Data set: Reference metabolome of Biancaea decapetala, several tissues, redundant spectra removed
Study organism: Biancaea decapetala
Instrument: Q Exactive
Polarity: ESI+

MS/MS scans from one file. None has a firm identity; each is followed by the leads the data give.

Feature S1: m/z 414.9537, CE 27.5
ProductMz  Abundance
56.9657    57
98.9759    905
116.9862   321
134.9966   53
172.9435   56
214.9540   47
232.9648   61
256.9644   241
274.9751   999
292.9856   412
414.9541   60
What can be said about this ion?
Likely inorganic or metal-containing ion. (p = 0.80)

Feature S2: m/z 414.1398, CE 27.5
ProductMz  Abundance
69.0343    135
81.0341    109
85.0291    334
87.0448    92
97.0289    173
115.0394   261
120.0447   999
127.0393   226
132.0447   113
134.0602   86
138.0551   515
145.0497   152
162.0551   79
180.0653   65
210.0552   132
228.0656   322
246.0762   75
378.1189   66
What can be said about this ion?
Ion C18H24NO10+, likely [M+H]+ of C18H23NO10; structure open. (p = 0.84).
Peak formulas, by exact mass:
  69.0343: C4H5O+
  81.0341: C5H5O+
  85.0291: C4H5O2+
  87.0448: C4H7O2+
  97.0289: C5H5O2+
  115.0394: C5H7O3+
  120.0447: C7H6NO+
  127.0393: C6H7O3+
  132.0447: C8H6NO+
  134.0602: C8H8NO+
  138.0551: C7H8NO2+
  145.0497: C6H9O4+
  162.0551: C9H8NO2+
  180.0653: C9H10NO3+
  210.0552: C13H8NO2+
  246.0762: C13H12NO4+
  378.1189: C18H20NO8+ (loss of 2 H2O)

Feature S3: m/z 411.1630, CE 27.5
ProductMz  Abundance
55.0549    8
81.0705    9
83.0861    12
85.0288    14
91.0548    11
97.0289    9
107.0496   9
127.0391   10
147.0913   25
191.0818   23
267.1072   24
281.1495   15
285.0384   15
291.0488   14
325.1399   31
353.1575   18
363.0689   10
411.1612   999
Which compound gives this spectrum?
Fragments with one fitting formula: 127.0391 C6H7O3+, 107.0496 C7H7O+, 97.0289 C5H5O2+, 91.0548 C7H7+, 85.0288 C4H5O2+, 83.0861 C6H11+, 81.0705 C6H9+.

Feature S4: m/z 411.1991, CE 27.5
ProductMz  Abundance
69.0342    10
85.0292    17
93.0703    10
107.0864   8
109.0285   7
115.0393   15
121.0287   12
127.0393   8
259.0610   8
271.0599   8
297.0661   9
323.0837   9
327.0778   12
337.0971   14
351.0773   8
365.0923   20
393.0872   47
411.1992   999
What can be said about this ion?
Tentative composition C19H32NaO8+.

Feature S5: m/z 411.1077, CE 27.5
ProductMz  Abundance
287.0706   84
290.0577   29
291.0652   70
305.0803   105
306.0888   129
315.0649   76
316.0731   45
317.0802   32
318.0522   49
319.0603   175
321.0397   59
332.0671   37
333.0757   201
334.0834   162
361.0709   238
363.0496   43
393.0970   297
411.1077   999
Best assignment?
Ion C22H19O8+, likely [M+H]+ of C22H18O8; structure open. Class: Naphthacenes. (p = 0.84).
Candidates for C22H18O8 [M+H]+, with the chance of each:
  Aklaviketone, CCC1(O)CC(=O)c2c(cc3c(c2O)C(=O)c2c(O)cccc2C3=O)C1C(=O)OC (0.33)
  CCC1=C(C(=O)OC)c2cc3c(c(O)c2C(O)C1)C(=O)c1c(O)ccc(O)c1C3=O (0.06)
  something else (0.61)
Peak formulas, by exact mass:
  287.0706: C19H11O3+
  291.0652: C18H11O4+
  306.0888: C19H14O4+•
  315.0649: C20H11O4+ (loss of C2H8O4)
  316.0731: C20H12O4+•
  318.0522: C19H10O5+•
  319.0603: C19H11O5+ (loss of C3H8O3)
  333.0757: C20H13O5+ (loss of C2H6O3)
  334.0834: C20H14O5+•
  361.0709: C21H13O6+ (loss of CH6O2)
  363.0496: C20H11O7+ (loss of C2H8O)
  393.0970: C22H17O7+ (loss of H2O)
  411.1077: C22H19O8+ precursor

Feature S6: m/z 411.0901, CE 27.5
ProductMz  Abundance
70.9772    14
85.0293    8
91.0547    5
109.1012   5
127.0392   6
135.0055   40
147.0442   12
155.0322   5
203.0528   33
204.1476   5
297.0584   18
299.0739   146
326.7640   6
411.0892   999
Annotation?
Candidate ion formulas, none certain: C16H20NaO11+, score 0.84. Top candidate: [M+Na]+ of C16H20O11. Under C16H20NaO11+: assigned ions: 299.0739 C11H16NaO8+, 297.0584 C11H14NaO8+, 203.0528 C6H12NaO6+, 147.0442 C9H7O2+, 135.0055 C5H4NaO3+, 127.0392 C6H7O3+, 85.0293 C4H5O2+.

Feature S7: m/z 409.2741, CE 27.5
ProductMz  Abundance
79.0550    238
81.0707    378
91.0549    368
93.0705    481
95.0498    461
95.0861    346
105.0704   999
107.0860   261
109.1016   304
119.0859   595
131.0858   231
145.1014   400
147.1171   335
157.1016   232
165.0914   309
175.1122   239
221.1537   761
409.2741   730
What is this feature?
Ion C27H37O3+, likely [M+H]+ of C27H36O3; structure open. Class: Prenol lipids. (p = 0.81).
Candidates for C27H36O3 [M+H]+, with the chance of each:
  Apo-10'-violaxanthal, CC(C=CC=O)=CC=CC=C(C)C=CC=C(C)C=CC12OC1(C)CC(O)CC2(C)C (0.23)
  CC(C=CC=O)=CC=CC=C(C)C=CC=C(C)C1C=C2C(C)(C)CC(O)CC2(C)O1 (in silico) (0.05)
  CC(=O)CCCC(C)(C)C(=O)C=CC(C)=CC=CC(C)=CC=CC=C(C)C=CC=O (0.03)
  something else (0.69)
Peak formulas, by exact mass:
  79.0550: C6H7+
  81.0707: C6H9+
  91.0549: C7H7+
  93.0705: C7H9+
  95.0498: C6H7O+
  95.0861: C7H11+
  105.0704: C8H9+
  107.0860: C8H11+
  109.1016: C8H13+
  119.0859: C9H11+
  131.0858: C10H11+
  145.1014: C11H13+
  147.1171: C11H15+
  157.1016: C12H13+
  165.0914: C10H13O2+
  175.1122: C12H15O+
  221.1537: C14H21O2+
  409.2741: C27H37O3+ precursor

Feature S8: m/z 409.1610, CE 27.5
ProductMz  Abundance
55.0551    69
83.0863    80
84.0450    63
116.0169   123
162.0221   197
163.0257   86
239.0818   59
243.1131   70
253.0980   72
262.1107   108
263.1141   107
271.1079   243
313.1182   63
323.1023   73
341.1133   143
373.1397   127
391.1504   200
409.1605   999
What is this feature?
Losses from the precursor: H2O to 391.1504, 2 H2O to 373.1397. Fragments with one fitting formula: 84.0450 C4H6NO+.

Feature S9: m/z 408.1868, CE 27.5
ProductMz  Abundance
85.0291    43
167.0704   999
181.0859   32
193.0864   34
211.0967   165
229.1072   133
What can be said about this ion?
Tentatively COc1cc(CC(O)CO)cc(OC)c1OC1OC(CO)C(O)C(O)C1O or a related isomer (C17H26O10, [M+NH4]+). (p = 0.52).
Candidates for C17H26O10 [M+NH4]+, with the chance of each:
  COc1cc(CC(O)CO)cc(OC)c1OC1OC(CO)C(O)C(O)C1O (0.52)
  Todatriol glucoside, COc1cc(CC(O)COC2OC(CO)C(O)C(O)C2O)cc(O)c1OC (0.10)
  COc1cc(CC(O)COC2OC(CO)C(O)C(O)C2O)cc(OC)c1O (0.06)
  something else (0.32)
Peak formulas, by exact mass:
  85.0291: C4H5O2+
  167.0704: C9H11O3+
  211.0967: C11H15O4+
  229.1072: C11H17O5+

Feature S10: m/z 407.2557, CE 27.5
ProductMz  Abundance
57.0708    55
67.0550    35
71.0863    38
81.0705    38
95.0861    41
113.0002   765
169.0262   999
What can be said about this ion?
Ion C20H40O6P+, likely [M+H]+ of C20H39O6P; structure open. Class: Glycerophospholipids. (p = 0.81).
Candidates, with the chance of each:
  CCCCCCCCCCCCCCCC(=O)OCC1COP(=O)(OC)O1 as [M+H]+ (in silico) (0.16)
  CCCCCCCCCCCCCCCC(=O)OCC(O)COP(=O)(O)OC as [M+H-H2O]+ (0.09)
  something else (0.75)
Peak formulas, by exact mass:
  57.0708: C4H9+
  95.0861: C7H11+
  113.0002: CH6O4P+
  169.0262: C4H10O5P+

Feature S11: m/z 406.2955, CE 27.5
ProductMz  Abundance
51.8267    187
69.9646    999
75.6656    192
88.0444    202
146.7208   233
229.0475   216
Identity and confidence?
Tentative composition C24H40NO4+. Some main peaks are unassigned, so the spectrum may be mixed.

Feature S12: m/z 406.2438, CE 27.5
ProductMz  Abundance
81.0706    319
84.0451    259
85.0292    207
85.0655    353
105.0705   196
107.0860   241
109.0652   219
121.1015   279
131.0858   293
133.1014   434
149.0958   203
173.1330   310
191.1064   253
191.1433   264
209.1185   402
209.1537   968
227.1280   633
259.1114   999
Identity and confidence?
Ion formula C19H36NO8+; adduct and structure open. Class: Prenol lipids. (p = 1.00).
Peak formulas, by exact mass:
  81.0706: C6H9+
  85.0292: C4H5O2+
  85.0655: C5H9O+
  105.0705: C8H9+
  107.0860: C8H11+
  109.0652: C7H9O+
  121.1015: C9H13+
  131.0858: C10H11+
  133.1014: C10H13+
  149.0958: C10H13O+
  173.1330: C13H17+
  191.1064: C12H15O2+
  191.1433: C13H19O+
  209.1185: C12H17O3+
  209.1537: C13H21O2+
  227.1280: C12H19O4+

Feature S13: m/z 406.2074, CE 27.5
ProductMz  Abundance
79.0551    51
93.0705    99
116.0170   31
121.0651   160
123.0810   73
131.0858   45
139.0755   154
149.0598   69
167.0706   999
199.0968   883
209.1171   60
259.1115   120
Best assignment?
Candidate ion formulas, none certain: C18H32NO9+, score 0.85. Top candidate: [M+NH4]+ of C18H28O9. Under C18H32NO9+: assigned ions: 209.1171 C12H17O3+, 199.0968 C10H15O4+, 167.0706 C9H11O3+, 149.0598 C9H9O2+, 139.0755 C8H11O2+, 131.0858 C10H11+, 123.0810 C8H11O+, 121.0651 C8H9O+, 93.0705 C7H9+, 79.0551 C6H7+.

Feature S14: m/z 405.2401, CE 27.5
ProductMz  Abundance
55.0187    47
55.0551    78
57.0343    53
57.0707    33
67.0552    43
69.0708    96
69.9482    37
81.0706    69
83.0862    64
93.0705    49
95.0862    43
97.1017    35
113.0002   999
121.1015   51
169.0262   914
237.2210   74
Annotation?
Candidate ion formulas, none certain: C20H38O6P+, score 0.45. Fragments with one fitting formula: 121.1015 C9H13+, 83.0862 C6H11+.

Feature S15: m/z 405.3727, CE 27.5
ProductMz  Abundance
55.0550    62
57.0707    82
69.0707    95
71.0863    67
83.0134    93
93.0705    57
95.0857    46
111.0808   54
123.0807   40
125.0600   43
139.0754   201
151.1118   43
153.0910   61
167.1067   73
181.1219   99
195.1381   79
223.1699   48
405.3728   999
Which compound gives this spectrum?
Fragments with one fitting formula: 151.1118 C10H15O+, 125.0600 C7H9O2+, 123.0807 C8H11O+, 111.0808 C7H11O+, 95.0857 C7H11+, 93.0705 C7H9+, 83.0134 C4H3O2+.

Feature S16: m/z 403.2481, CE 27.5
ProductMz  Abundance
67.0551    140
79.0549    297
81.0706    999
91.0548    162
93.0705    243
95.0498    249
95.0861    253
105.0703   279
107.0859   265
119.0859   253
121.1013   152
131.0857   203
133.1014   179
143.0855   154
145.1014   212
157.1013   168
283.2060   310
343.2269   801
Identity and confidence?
Ion C24H35O5+, likely [M+H]+ of C24H34O5; structure open. (p = 0.85).
Candidates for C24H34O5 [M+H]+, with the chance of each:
  Gamabufotalin, CC12CCC(O)CC1CCC1C2C(O)CC2(C)C(c3ccc(=O)oc3)CCC12O (0.17)
  CC(=O)OCC12C(=CC(=O)CC1C)CCC1C3CCC(OC(C)=O)C3(C)CCC12 (0.04)
  CC(=O)OC=C1CC2C3CCC4CC(OC(C)=O)CCC4(C)C3CCC2(C)C1=O (0.04)
  something else (0.75)
Peak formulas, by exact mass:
  67.0551: C5H7+
  79.0549: C6H7+
  81.0706: C6H9+
  91.0548: C7H7+
  93.0705: C7H9+
  95.0498: C6H7O+
  95.0861: C7H11+
  105.0703: C8H9+
  107.0859: C8H11+
  119.0859: C9H11+
  121.1013: C9H13+
  131.0857: C10H11+
  133.1014: C10H13+
  143.0855: C11H11+
  145.1014: C11H13+
  157.1013: C12H13+
  283.2060: C20H27O+
  343.2269: C22H31O3+ (loss of C2H4O2)

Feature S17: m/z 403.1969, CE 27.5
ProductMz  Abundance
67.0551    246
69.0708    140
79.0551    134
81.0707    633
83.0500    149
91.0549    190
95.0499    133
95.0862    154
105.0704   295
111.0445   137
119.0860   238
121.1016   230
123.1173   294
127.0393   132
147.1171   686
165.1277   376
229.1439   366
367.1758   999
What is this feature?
Tentative composition C19H31O9+. (p = 0.83).
Peak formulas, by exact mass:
  67.0551: C5H7+
  69.0708: C5H9+
  79.0551: C6H7+
  81.0707: C6H9+
  83.0500: C5H7O+
  91.0549: C7H7+
  95.0499: C6H7O+
  95.0862: C7H11+
  105.0704: C8H9+
  111.0445: C6H7O2+
  119.0860: C9H11+
  121.1016: C9H13+
  123.1173: C9H15+
  127.0393: C6H7O3+
  147.1171: C11H15+
  165.1277: C11H17O+
  229.1439: C12H21O4+
  367.1758: C19H27O7+ (loss of 2 H2O)

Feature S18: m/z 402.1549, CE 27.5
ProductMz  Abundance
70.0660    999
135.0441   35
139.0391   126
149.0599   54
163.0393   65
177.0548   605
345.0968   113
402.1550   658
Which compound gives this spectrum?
Tentative composition C21H24NO7+. (p = 0.65).
Candidates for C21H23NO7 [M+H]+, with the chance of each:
  Oc1cc(C2Oc3c(c(O)cc(O)c3C3CCN3C3CC3)CC2O)cc(O)c1O (in silico) (0.11)
  something else (0.89)
Peak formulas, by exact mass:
  70.0660: C4H8N+
  139.0391: C7H7O3+
  149.0599: C9H9O2+
  163.0393: C9H7O3+
  177.0548: C10H9O3+
  345.0968: C18H17O7+ (loss of C3H7N)
  402.1550: C21H24NO7+ precursor

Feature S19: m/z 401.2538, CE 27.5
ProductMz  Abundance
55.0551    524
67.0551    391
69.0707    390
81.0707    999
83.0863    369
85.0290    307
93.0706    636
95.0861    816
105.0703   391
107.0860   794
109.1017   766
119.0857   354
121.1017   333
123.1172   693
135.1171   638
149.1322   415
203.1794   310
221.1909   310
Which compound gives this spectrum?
Ion C21H37O7+, likely [M+H]+ of C21H36O7; structure open. (p = 0.75).
Peak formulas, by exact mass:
  55.0551: C4H7+
  67.0551: C5H7+
  69.0707: C5H9+
  81.0707: C6H9+
  83.0863: C6H11+
  85.0290: C4H5O2+
  93.0706: C7H9+
  95.0861: C7H11+
  105.0703: C8H9+
  107.0860: C8H11+
  109.1017: C8H13+
  119.0857: C9H11+
  121.1017: C9H13+
  123.1172: C9H15+
  135.1171: C10H15+
  149.1322: C11H17+
  203.1794: C15H23+
  221.1909: C15H25O+

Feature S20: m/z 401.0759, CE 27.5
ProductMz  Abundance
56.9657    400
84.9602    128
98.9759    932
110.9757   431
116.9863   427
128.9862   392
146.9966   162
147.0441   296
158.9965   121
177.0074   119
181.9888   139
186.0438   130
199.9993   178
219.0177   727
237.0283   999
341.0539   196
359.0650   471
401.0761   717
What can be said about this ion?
Reads as calcium adduct ion (CaC15H21O10+). (p = 0.75)

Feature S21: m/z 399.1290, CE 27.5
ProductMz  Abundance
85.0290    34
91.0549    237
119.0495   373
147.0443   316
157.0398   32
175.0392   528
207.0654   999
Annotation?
Tentatively 3-O-sinapoylquinic acid, COc1cc(C=CC(=O)OC2CC(O)(C(=O)O)CC(O)C2O)cc(OC)c1O or a related isomer (C18H22O10, [M+H]+). (p = 0.50).
Candidates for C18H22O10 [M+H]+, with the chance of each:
  3-O-sinapoylquinic acid, COc1cc(C=CC(=O)OC2CC(O)(C(=O)O)CC(O)C2O)cc(OC)c1O (0.13)
  4-Sinapoylquinic acid, COc1cc(C=CC(=O)OC2C(O)CC(O)(C(=O)O)CC2O)cc(OC)c1O (0.04)
  something else (0.83)
Peak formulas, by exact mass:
  91.0549: C7H7+
  119.0495: C8H7O+
  147.0443: C9H7O2+
  175.0392: C10H7O3+
  207.0654: C11H11O4+

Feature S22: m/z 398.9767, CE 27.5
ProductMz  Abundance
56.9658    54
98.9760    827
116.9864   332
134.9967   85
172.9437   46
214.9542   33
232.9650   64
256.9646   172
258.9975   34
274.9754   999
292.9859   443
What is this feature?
Likely inorganic or metal-containing ion. (p = 0.80)

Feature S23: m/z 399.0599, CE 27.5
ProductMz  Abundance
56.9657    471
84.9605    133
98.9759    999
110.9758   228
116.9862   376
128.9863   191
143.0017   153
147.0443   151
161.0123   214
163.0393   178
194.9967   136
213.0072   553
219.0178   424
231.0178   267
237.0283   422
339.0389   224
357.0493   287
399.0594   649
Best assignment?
Reads as calcium adduct ion (CaC15H19O10+). (p = 0.56)

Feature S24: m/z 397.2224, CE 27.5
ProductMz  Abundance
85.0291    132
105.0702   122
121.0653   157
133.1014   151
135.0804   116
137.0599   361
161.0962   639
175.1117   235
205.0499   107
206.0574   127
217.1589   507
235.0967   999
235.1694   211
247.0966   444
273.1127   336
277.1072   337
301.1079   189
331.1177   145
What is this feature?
Ion C21H33O7+, likely [M+H]+ of C21H32O7; structure open. Class: Prenol lipids. (p = 0.78).
Peak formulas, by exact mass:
  85.0291: C4H5O2+
  105.0702: C8H9+
  121.0653: C8H9O+
  133.1014: C10H13+
  135.0804: C9H11O+
  137.0599: C8H9O2+
  161.0962: C11H13O+
  175.1117: C12H15O+
  205.0499: C11H9O4+
  206.0574: C11H10O4+•
  217.1589: C15H21O+
  235.0967: C13H15O4+
  235.1694: C15H23O2+

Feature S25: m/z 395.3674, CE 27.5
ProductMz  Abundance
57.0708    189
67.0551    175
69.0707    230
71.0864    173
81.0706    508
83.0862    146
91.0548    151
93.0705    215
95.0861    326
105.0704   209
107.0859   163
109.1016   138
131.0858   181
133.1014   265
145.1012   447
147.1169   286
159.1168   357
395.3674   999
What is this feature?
Ion C29H47+, likely [M+H-2H2O]+ of C29H50O2; structure open. (p = 0.86).
Peak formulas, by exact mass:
  57.0708: C4H9+
  67.0551: C5H7+
  69.0707: C5H9+
  71.0864: C5H11+
  81.0706: C6H9+
  83.0862: C6H11+
  91.0548: C7H7+
  93.0705: C7H9+
  95.0861: C7H11+
  105.0704: C8H9+
  107.0859: C8H11+
  109.1016: C8H13+
  131.0858: C10H11+
  133.1014: C10H13+
  145.1012: C11H13+
  147.1169: C11H15+
  159.1168: C12H15+
  395.3674: C29H47+ precursor
